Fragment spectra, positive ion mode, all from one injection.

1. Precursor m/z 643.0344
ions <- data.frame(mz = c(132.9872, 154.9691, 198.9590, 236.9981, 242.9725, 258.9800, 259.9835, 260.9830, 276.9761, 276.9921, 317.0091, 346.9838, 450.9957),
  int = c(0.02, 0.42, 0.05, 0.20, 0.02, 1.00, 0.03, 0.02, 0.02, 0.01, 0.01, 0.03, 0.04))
Likely inorganic or metal-containing ion. Collision energy 30.

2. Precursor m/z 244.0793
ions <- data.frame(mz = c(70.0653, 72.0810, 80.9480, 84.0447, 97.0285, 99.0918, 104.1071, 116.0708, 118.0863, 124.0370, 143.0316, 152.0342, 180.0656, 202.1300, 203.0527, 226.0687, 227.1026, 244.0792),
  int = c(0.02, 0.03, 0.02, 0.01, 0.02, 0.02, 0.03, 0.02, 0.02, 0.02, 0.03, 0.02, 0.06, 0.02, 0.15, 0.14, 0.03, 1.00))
Best ion formula, uncertain: C8H15NNaO6+. Collision energy 20.
Peak assignments: 70.0653: C4H8N+ (C4H7NaO6 lost); 72.0810: C4H10N+ (C4H5NaO6 lost); 84.0447: C4H6NO+ (C4H9NaO5 lost); 97.0285: C5H5O2+ (C3H10NNaO4 lost); 104.1071: C5H14NO+ (C3HNaO5 lost); 116.0708: C5H10NO2+ (C3H5NaO4 lost); 118.0863: C5H12NO2+ (C3H3NaO4 lost); 124.0370: C4H7NNaO2+ (C4H8O4 lost); 143.0316: C4H8NaO4+ (C4H7NO2 lost); 152.0342: C7H6NO3+ (CH9NaO3 lost); 203.0527: C6H12NaO6+ (C2H3N lost); 226.0687: C8H13NNaO5+ (H2O lost); 244.0792: C8H15NNaO6+ precursor

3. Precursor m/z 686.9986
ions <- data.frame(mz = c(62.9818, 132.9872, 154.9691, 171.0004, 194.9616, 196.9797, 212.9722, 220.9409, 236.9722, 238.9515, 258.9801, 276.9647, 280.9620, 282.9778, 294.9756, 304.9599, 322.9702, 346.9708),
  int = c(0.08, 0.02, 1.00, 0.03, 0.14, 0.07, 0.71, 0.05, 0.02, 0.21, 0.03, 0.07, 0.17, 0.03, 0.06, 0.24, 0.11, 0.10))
Likely inorganic or metal-containing ion. Collision energy 50.

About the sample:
Species named by the depositors: Homo sapiens
Dataset: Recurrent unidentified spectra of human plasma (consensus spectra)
